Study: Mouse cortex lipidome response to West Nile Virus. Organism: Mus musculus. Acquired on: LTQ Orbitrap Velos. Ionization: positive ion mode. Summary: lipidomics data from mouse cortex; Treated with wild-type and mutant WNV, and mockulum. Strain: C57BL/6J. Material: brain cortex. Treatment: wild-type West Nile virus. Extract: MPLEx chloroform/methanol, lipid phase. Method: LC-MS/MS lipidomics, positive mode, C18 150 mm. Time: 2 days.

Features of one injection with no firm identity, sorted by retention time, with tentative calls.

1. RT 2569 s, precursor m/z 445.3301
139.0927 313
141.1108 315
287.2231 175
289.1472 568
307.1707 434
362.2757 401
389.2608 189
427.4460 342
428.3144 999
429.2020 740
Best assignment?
Ion formula probably C28H45O4+. A better scan would help confirm this. Much of the strong signal is not assigned to this ion.

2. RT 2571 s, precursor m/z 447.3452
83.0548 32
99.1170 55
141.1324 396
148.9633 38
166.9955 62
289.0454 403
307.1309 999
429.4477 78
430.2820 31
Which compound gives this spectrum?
Ion formula probably C28H47O4+. A better scan would help confirm this. Much of the strong signal is not assigned to this ion.

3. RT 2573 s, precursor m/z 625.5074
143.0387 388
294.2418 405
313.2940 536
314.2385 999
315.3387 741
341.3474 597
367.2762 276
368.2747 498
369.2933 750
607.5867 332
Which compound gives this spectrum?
Ion formula probably C41H67O4+. What was isolated is the M+2 isotope of that ion.

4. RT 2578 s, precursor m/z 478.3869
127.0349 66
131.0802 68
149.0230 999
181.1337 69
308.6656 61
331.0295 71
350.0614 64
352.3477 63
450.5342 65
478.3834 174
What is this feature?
Ion formula probably C29H52NO4+.
Assigned peaks: 149.0230 C8H5O3+; 478.3834 C29H52NO4+ (precursor)

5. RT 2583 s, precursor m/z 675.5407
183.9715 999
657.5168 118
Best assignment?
Ion formula probably C37H76N2O6P+. A better scan would help confirm this. Much of the strong signal is not assigned to this ion.

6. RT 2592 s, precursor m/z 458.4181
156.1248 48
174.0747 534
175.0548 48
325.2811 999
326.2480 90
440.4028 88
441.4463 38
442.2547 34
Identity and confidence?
The ion is C27H56NO4+. A better scan would help confirm this.

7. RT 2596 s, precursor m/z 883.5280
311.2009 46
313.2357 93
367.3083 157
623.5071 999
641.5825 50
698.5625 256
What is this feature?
A weak lead: PI 38:6, C47H79O13P, [M+H]+. A better scan would help confirm this.
Assigned peaks: 311.2009 C21H27O2+; 313.2357 C18H33O4+; 623.5071 C34H71O9+; 641.5825 C43H77O3+

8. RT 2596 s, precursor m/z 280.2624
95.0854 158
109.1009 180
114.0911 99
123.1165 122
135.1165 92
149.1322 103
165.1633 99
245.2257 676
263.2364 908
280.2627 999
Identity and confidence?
A weak lead: FA 18:2 amide, C18H33NO, [M+H]+.
Assigned peaks: 95.0854 C7H11+; 109.1009 C8H13+; 114.0911 C6H12NO+; 123.1165 C9H15+; 135.1165 C10H15+; 149.1322 C11H17+; 165.1633 C12H21+; 245.2257 C18H29+ (loss of H2O + NH3); 263.2364 C18H31O+ (loss of NH3); 280.2627 C18H34NO+ (precursor)

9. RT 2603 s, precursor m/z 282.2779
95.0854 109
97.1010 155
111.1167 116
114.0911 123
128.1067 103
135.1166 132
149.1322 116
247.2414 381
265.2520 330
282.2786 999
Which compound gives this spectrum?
A weak lead: FA 18:1 amide, C18H35NO, [M+H]+.
Assigned peaks: 95.0854 C7H11+; 97.1010 C7H13+; 111.1167 C8H15+; 114.0911 C6H12NO+; 128.1067 C7H14NO+; 135.1166 C10H15+; 149.1322 C11H17+; 247.2414 C18H31+ (loss of H2O + NH3); 265.2520 C18H33O+ (loss of NH3); 282.2786 C18H36NO+ (precursor)

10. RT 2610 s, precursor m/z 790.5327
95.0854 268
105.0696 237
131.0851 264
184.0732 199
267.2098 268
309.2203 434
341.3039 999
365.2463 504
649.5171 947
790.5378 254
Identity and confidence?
Ion formula probably C45H77NO8P+.
Assigned peaks: 95.0854 C7H11+; 105.0696 C8H9+; 131.0851 C10H11+; 184.0732 C5H15NO4P+; 267.2098 C20H27+; 309.2203 C22H29O+; 341.3039 C21H41O3+; 365.2463 C25H33O2+; 649.5171 C43H69O4+; 790.5378 C45H77NO8P+ (precursor)

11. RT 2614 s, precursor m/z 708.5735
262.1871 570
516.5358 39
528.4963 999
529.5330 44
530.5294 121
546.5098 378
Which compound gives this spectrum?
Likely the lipid HexCer 36:2;O2 (C42H79NO8, [M+H-H2O]+). A better scan would help confirm this.
Assigned peaks: 528.4963 C32H66NO4+; 529.5330 C37H69O+; 530.5294 C36H68NO+; 546.5098 C32H68NO5+

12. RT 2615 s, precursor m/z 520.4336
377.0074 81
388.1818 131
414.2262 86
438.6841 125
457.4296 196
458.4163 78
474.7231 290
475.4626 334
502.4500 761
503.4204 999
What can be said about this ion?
Ion formula probably C32H58NO4+. A better scan would help confirm this. Much of the strong signal is not assigned to this ion.

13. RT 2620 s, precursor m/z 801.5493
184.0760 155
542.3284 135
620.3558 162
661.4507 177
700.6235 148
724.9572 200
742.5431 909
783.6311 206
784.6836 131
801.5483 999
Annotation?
Ion formula probably C48H73N4O6+. Another ion of the same compound would help confirm this.

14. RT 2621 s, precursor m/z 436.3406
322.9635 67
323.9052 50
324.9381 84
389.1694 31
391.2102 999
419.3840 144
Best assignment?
Ion formula probably C26H46NO4+. A better scan would help confirm this. Much of the strong signal is not assigned to this ion.

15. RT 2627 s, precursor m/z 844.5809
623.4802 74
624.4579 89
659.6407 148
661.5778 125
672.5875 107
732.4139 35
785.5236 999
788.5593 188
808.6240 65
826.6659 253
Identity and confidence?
Ion formula probably C49H83NO8P+. A better scan would help confirm this. Much of the strong signal is not assigned to this ion.
